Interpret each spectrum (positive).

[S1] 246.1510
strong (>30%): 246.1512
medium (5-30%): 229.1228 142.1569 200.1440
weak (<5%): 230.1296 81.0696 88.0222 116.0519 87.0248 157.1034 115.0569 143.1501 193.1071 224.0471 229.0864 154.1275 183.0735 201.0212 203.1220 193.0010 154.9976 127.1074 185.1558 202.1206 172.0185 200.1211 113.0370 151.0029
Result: Ion C12H24NO2S+, likely [M+H]+ of C12H23NO2S; structure open. Estimated probability 0.79. RT 364 s.
Annotated peaks: 246.1512: C12H24NO2S+ precursor; 229.1228: C12H21O2S+ (loss of NH3); 200.1440: C11H22NS+ (loss of CH2O2); 157.1034: C9H17S+ (loss of C3H7NO2); 142.1569: C9H20N+; 116.0519: C5H10NS+; 115.0569: C6H11S+; 87.0248: C4H7S+; 81.0696: C6H9+

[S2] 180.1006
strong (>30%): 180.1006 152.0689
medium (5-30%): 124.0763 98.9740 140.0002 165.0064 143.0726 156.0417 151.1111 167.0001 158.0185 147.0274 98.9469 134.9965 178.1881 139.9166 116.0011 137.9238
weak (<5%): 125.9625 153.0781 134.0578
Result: Ion C10H14NO2+, likely [M+H]+ of C10H13NO2; structure open. RT 367 s.

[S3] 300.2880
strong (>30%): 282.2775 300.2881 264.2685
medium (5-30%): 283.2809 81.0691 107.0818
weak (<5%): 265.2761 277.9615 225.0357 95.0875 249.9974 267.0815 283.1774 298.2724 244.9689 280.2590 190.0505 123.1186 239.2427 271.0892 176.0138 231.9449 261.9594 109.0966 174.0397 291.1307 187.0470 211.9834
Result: Ion C18H38NO2+, likely [M+H]+ of C18H37NO2; structure open. A better scan would help confirm this. Estimated probability 0.84. RT 371 s.
Annotated peaks: 300.2881: C18H38NO2+ precursor; 282.2775: C18H36NO+ (loss of H2O); 264.2685: C18H34N+ (loss of 2 H2O); 81.0691: C6H9+

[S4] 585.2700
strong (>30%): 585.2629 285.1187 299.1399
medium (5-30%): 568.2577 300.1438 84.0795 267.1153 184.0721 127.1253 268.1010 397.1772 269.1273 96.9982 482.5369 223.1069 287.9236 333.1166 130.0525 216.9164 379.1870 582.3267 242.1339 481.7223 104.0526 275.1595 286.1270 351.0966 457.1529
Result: Small ions: 84.0795 C5H10N+. Possible markers: 84.0795 (lysine or pipecolate immonium). No confident formula. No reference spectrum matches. RT 375 s.

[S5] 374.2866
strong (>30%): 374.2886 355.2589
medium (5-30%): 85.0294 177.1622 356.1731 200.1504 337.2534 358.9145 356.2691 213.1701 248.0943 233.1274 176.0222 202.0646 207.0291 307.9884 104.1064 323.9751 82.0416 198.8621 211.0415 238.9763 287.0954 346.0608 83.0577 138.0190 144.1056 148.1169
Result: Small ions: 104.1064 C5H14NO+. Possible markers: 104.1064 (choline). No confident formula. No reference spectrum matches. RT 376 s.

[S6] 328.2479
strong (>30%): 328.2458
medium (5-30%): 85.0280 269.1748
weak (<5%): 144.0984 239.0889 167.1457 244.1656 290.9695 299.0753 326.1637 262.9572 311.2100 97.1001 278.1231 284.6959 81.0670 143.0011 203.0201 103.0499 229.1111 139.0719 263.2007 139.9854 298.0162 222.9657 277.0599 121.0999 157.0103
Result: Tentative composition C18H34NO4+. Class: Fatty Acyls. Estimated probability 0.89. RT 379 s.
Annotated peaks: 328.2458: C18H34NO4+ precursor; 269.1748: C15H25O4+ (loss of C3H9N); 263.2007: C17H27O2+ (loss of CH7NO2); 97.1001: C7H13+; 85.0280: C4H5O2+

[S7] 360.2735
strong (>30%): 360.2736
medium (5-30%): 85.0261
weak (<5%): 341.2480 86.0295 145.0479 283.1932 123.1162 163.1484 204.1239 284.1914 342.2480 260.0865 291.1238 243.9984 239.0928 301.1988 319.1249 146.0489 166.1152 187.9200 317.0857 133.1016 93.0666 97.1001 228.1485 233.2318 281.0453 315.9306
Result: Tentative composition C19H38NO5+. RT 380 s.

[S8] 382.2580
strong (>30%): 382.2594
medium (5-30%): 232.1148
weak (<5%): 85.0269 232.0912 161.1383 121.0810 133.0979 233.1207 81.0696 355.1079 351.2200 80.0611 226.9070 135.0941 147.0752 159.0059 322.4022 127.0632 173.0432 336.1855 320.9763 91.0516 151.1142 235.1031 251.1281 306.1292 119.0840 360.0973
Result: Small ions: 161.1383 C6H17N4O+, 81.0696 C6H9+. No confident formula. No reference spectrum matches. RT 383 s.

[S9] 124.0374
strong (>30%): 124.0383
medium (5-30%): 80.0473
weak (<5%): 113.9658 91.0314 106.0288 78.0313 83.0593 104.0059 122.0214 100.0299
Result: Mass differences fit CO2 to 80.0473, CH2O2 to 78.0313. No confident formula. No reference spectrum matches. RT 384 s.

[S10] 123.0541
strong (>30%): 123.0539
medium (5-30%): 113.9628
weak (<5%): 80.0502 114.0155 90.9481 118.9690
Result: Tentative composition C6H7N2O+. RT 386 s.

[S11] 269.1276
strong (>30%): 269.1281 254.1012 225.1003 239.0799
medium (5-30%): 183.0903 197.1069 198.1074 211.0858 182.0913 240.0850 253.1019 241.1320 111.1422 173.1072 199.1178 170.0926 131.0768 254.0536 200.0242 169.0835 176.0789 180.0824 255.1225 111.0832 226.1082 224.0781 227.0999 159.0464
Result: Ion C16H17N2O2+, likely [M+H]+ of C16H16N2O2; structure open. RT 386 s.

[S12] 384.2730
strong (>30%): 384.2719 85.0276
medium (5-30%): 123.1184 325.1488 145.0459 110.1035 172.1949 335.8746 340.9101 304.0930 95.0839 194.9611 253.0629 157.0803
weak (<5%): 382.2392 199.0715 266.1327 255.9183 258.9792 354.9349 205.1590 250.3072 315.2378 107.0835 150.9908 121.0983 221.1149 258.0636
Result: Tentative composition C21H38NO5+. RT 389 s.

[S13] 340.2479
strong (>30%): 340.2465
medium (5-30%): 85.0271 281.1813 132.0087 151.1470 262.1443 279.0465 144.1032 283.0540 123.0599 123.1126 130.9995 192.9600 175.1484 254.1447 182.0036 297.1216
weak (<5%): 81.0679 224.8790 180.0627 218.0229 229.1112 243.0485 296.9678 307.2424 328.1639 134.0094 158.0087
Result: Tentative composition C19H34NO4+. RT 391 s.

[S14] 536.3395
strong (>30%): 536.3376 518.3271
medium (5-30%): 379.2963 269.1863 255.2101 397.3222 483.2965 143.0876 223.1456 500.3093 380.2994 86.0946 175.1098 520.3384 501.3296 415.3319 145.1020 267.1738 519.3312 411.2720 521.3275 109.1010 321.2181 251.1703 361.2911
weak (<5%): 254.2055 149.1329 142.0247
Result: Mass differences fit H2O to 518.3271. Small ions: 109.1010 C8H13+, 86.0946 C5H12N+. Possible markers: 86.0946 (leucine or isoleucine immonium). No confident formula. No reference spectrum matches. RT 393 s.

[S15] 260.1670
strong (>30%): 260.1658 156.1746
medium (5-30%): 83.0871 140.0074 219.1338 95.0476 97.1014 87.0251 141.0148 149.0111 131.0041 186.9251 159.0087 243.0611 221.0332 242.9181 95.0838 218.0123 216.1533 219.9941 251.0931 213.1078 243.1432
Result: Small ions: 156.1746 C10H22N+, 97.1014 C7H13+. No confident formula. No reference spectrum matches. RT 393 s.

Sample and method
Sample origin: Mus musculus
Instrument: Bruker impact HD (Q-TOF)
Time: embryonic day 15.5
Title: Maternal and fetal metabolites during MIA (mosue) E15.5
Keywords: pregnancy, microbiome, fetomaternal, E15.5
